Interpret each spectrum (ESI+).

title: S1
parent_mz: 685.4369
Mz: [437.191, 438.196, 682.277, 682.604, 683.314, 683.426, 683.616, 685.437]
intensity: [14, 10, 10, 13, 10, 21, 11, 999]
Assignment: The ion is C42H63NaO4P+. Another ion of the same compound would help confirm this. Eluted at 496 s.

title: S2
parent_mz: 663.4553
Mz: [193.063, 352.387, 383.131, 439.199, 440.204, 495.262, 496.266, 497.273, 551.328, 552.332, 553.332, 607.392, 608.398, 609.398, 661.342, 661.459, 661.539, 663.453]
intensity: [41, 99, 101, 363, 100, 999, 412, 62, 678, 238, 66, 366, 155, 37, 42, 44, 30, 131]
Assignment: The ion is C42H64O4P+. A better scan would help confirm this. Eluted at 497 s.

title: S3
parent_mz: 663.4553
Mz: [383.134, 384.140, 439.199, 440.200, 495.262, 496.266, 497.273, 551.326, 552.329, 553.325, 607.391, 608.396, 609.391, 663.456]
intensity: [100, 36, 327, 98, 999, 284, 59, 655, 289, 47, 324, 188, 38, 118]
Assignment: The ion is C42H64O4P+. A better scan would help confirm this. Eluted at 499 s.

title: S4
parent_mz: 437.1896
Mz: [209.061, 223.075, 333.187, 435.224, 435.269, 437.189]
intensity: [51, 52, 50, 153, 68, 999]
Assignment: Best ion formula, uncertain: C25H29N2O3S+. A better scan would help confirm this. Eluted at 527 s.

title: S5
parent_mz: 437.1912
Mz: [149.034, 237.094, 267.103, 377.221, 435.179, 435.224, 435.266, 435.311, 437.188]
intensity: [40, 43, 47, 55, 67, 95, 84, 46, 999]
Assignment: Best ion formula, uncertain: C25H29N2O3S+. A better scan would help confirm this. Eluted at 528 s.

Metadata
Mass spectrometer: impact HD
Run type: blank
Data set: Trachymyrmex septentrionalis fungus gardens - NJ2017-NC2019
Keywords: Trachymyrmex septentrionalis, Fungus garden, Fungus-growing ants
